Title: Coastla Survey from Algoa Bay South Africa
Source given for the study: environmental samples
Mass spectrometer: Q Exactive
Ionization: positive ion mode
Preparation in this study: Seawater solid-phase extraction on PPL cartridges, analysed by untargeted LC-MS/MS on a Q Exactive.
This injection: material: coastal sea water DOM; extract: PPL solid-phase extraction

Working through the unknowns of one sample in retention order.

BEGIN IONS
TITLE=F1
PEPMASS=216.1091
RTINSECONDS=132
198.1487 3
198.1120 2
184.1011 4
184.0830 30 C6H10N5O2+ (CH4O lost)
172.1029 2
156.1018 2
154.0724 58 C5H8N5O+ (C2H6O2 lost)
153.0886 2
152.0773 26
152.0570 100 C5H6N5O+ (C2H8O2 lost)
151.0727 15
142.0858 2
140.0778 31
140.0679 6
139.0729 34
138.0550 2
128.0705 1
126.0553 2
125.0459 5 C4H5N4O+ (C3H9NO2 lost)
114.0915 1
97.0514 2
84.0562 6 C3H6N3+
END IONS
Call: C7H14N5O3+; most likely C7H13N5O3 as [M+H]+. No structure assigned.

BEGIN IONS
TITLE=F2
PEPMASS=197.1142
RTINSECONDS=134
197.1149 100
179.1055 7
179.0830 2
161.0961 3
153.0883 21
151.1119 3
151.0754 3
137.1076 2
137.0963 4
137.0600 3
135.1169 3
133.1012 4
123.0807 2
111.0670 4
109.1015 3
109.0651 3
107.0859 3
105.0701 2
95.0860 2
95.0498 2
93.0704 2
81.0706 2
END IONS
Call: Ion formula probably C7H13N6O+. A better scan would help confirm this.

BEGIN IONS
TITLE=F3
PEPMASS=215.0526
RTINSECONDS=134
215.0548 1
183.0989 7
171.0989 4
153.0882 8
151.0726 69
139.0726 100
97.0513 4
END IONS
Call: Ranked ion formulas (unconfirmed): C7H12NaO6+, score 0.17.

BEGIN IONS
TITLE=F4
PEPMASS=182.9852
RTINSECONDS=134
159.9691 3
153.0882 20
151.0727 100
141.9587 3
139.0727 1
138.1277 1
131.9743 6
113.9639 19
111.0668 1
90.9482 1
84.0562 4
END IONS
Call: Reads as iron adduct ion (FeC5H7N2O2+).

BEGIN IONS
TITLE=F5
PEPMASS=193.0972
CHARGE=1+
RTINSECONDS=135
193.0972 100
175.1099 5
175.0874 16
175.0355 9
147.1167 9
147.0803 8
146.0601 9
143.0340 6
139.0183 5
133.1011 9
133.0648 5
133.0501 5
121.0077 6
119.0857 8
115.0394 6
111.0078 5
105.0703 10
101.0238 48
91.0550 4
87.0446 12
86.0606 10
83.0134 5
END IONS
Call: Composition C10H13N2O2+; not identified further.

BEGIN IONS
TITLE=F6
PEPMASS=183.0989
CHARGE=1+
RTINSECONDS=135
183.0984 2 C6H11N6O+ (precursor)
159.9691 3
153.0882 19
151.0726 100
141.9586 4
139.0726 1
138.1276 1
131.9743 6
113.9639 19
111.0668 1
90.9481 1
84.0562 4 C3H6N3+ (C3H5N3O lost)
END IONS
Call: Ion formula probably C6H11N6O+. Another ion of the same compound would help confirm this.

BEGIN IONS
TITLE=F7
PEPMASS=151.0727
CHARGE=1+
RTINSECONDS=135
151.0729 100 C5H7N6+ (precursor)
133.0760 6
133.0496 1
133.0072 1
128.0194 2
127.0503 1
124.0619 2
123.0910 1
123.0810 1
123.0230 1
122.0464 1
109.0762 1
109.0650 1
107.0858 1
106.0656 2
105.0705 1
100.0249 1
97.0514 2
95.0861 1
95.0497 1
87.0446 1
84.0562 16 C3H6N3+ (C2HN3 lost)
END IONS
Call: Ion formula probably C5H7N6+. Possibly formed in the source.

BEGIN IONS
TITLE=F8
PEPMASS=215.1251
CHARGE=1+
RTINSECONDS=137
215.1248 30 C7H15N6O2+ (precursor)
183.0988 8 C6H11N6O+ (CH4O lost)
171.0989 4
153.0882 9
151.0726 72
139.0726 100
97.0513 4
END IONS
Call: Tentatively 2-N,4-N-bis(methoxymethyl)-1,3,5-triazine-2,4,6-triamine, COCNc1nc(N)nc(NCOC)n1 or a related isomer (C7H14N6O2, [M+H]+).
Structure candidates for C7H14N6O2 [M+H]+, most likely first: 2-N,2-N-bis(methoxymethyl)-1,3,5-triazine-2,4,6-triamine, COCN(COC)c1nc(N)nc(N)n1 0.30 | 2-N,4-N-bis(methoxymethyl)-1,3,5-triazine-2,4,6-triamine, COCNc1nc(N)nc(NCOC)n1 0.30 | not listed 0.40

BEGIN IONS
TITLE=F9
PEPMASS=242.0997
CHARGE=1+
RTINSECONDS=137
242.1004 100 C9H17NNaO5+ (precursor)
225.1091 8
224.1653 4
224.1292 8
210.1114 3
207.1382 3
207.1021 5
201.0734 5 C7H14NaO5+ (C2H3N lost)
197.1288 3
182.1173 4
182.0805 4 C9H12NO3+ (H5NaO2 lost)
179.1063 4
172.9523 7
154.0861 4 C8H12NO2+ (CH5NaO3 lost)
139.0741 4
137.0596 3 C8H9O2+
128.0710 6 C6H10NO2+
114.0551 3 C5H8NO2+
112.0760 3 C6H10NO+
95.0498 4 C6H7O+
93.0704 3 C7H9+
84.0813 3 C5H10N+
END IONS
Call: C9H17NNaO5+; most likely C9H17NO5 as [M+Na]+. No structure assigned. Class: Organooxygen compounds. Another ion of the same compound would help confirm this.

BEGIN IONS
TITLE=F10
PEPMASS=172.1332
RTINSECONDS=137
172.1330 100 C9H18NO2+ (precursor)
155.1176 6
154.1225 14 C9H16NO+ (H2O lost)
154.0862 29
149.0022 6
148.9772 7
139.0182 24
130.0863 9 C6H12NO2+ (C3H6 lost)
126.0917 9 C7H12NO+ (C2H6O lost)
121.0079 19
114.0917 18 C6H12NO+ (C3H6O lost)
113.0600 55 C6H9O2+ (C3H9N lost)
112.0761 15 C6H10NO+ (C3H8O lost)
111.0807 5 C7H11O+ (C2H7NO lost)
110.0604 6 C6H8NO+ (C3H10O lost)
98.0605 17 C5H8NO+ (C4H10O lost)
96.0812 6 C6H10N+ (C3H8O2 lost)
96.0449 58
95.0496 7 C6H7O+ (C3H11NO lost)
85.0653 11 C5H9O+ (C4H9NO lost)
84.9603 6
84.0449 7 C4H6NO+ (C5H12O lost)
END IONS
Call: C9H18NO2+; most likely C9H17NO2 as [M+H]+. No structure assigned.

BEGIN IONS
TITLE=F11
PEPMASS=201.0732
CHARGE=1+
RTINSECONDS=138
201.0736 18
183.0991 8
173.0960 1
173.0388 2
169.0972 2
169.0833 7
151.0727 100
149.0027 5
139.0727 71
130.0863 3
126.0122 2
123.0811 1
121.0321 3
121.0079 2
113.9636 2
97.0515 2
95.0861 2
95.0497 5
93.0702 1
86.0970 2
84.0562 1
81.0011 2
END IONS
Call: Ion formula probably C7H14NaO5+.

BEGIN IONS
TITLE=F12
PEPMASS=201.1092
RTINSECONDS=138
201.1052 3
183.0991 7 C6H11N6O+ (H2O lost)
173.1646 2
173.0388 3
169.0975 3
169.0833 7
156.1020 2
151.0727 100
149.0025 5
145.1013 2
141.0562 2
139.0727 69
130.0865 2
126.0122 2
121.0322 3
113.9639 1
109.0649 1
97.0514 2
95.0857 2
95.0496 4
86.0971 2
81.0011 2
END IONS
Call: Ion formula probably C6H13N6O2+.
Structure candidates for C6H12N6O2 [M+H]+, most likely first: COCNc1nc(N)nc(NCO)n1 0.41 | not listed 0.59

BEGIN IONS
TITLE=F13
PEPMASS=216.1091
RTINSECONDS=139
198.1490 3
198.1122 2
184.1012 5
184.0830 29 C6H10N5O2+ (CH4O lost)
172.1031 2
156.1013 2
156.0658 2
154.0724 51 C5H8N5O+ (C2H6O2 lost)
153.0886 2
152.0771 28
152.0570 100 C5H6N5O+ (C2H8O2 lost)
151.0727 15
142.0862 2
140.0780 27
140.0682 7
139.0729 31
126.0550 2
125.0459 5 C4H5N4O+ (C3H9NO2 lost)
124.0757 1
97.0514 2
84.0562 7 C3H6N3+
84.0451 1
END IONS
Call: C7H14N5O3+; most likely C7H13N5O3 as [M+H]+. No structure assigned.

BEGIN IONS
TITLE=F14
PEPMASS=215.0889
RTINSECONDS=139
215.0922 5
183.0989 8
171.0989 4
153.0882 8 C7H14NaO2+ (CH2O3 lost)
151.0726 76 C7H12NaO2+ (CH2O2 + H2O lost)
139.0726 100 C6H12NaO2+ (C2H4O3 lost)
97.0513 4
END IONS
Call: Ion formula probably C8H16NaO5+. A better scan would help confirm this.

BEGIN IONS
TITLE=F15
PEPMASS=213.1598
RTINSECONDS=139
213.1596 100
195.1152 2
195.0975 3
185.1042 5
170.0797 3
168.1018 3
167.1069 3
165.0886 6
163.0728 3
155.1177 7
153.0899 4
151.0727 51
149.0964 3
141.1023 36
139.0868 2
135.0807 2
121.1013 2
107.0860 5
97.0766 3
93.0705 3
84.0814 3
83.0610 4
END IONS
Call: Composition C11H21N2O2+; not identified further. A better scan would help confirm this.

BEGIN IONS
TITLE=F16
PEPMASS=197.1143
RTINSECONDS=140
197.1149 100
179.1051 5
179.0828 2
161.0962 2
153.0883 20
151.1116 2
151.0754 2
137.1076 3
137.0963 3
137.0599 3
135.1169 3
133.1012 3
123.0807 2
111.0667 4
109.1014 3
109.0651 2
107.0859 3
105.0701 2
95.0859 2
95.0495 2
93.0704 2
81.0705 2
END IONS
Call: Ion formula probably C7H13N6O+. A better scan would help confirm this.

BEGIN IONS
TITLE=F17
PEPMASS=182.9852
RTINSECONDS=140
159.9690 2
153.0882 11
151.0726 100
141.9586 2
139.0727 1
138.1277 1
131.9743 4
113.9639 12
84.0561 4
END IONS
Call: Reads as iron adduct ion (FeC5H7N2O2+).

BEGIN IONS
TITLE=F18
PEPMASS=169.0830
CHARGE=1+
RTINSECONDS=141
169.0838 2 C5H9N6O+ (precursor)
152.0706 1
151.1214 1
151.0727 100
141.1022 1
139.0727 42
137.0710 2
137.0344 1
127.0504 1
124.1123 1
124.0759 2
123.0807 2
111.0442 1
110.0603 1
109.1015 1
109.0651 3
109.0288 1
97.0514 4
95.0859 2
95.0496 1
84.0562 5 C3H6N3+ (C2H3N3O lost)
81.0705 2
END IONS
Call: Ion formula probably C5H9N6O+.

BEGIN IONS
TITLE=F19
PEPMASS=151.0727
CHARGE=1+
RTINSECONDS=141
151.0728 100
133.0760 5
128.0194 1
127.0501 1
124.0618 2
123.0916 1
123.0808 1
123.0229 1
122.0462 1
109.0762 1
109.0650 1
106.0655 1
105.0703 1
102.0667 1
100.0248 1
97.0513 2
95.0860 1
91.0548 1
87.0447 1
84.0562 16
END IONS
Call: Precursor loses HCN to 124.0618. Small ions: 106.0655 C7H8N+, 97.0513 C3H5N4+.

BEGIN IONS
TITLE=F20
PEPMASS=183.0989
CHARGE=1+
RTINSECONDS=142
183.0983 1 C6H11N6O+ (precursor)
159.9690 1
153.0881 10
151.0726 100
141.9586 2
139.0726 1
138.1276 1
131.9743 3
113.9639 10
84.0561 4 C3H6N3+ (C3H5N3O lost)
END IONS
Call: Ion formula probably C6H11N6O+. Another ion of the same compound would help confirm this.

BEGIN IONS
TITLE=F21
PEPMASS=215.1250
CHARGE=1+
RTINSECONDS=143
215.1246 30 C7H15N6O2+ (precursor)
183.0986 8 C6H11N6O+ (CH4O lost)
171.0987 4
153.0880 8
151.0724 73
139.0725 100
97.0512 4
END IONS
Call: Tentatively 2-N,4-N-bis(methoxymethyl)-1,3,5-triazine-2,4,6-triamine, COCNc1nc(N)nc(NCOC)n1 or a related isomer (C7H14N6O2, [M+H]+).
Structure candidates for C7H14N6O2 [M+H]+, most likely first: 2-N,2-N-bis(methoxymethyl)-1,3,5-triazine-2,4,6-triamine, COCN(COC)c1nc(N)nc(N)n1 0.30 | 2-N,4-N-bis(methoxymethyl)-1,3,5-triazine-2,4,6-triamine, COCNc1nc(N)nc(NCOC)n1 0.30 | not listed 0.40

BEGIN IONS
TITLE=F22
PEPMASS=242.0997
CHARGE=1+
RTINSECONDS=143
242.1007 100 C9H17NNaO5+ (precursor)
224.1651 5
224.1298 10
224.0921 4
210.1257 6
201.0735 4 C7H14NaO5+ (C2H3N lost)
201.0336 8
197.1290 5
182.1180 4
182.0812 4 C9H12NO3+ (H5NaO2 lost)
164.0710 4 C9H10NO2+ (H7NaO3 lost)
151.0735 6 C7H12NaO2+ (C2H5NO3 lost)
140.0707 4 C7H10NO2+
139.0731 16 C6H12NaO2+
128.0706 6 C6H10NO2+
126.0917 5 C7H12NO+
112.0763 5 C6H10NO+
101.0604 4 C5H9O2+
98.0605 5 C5H8NO+
95.0497 5 C6H7O+
86.0969 7 C5H12N+
84.0815 4 C5H10N+
END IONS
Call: Ion formula probably C9H17NNaO5+.
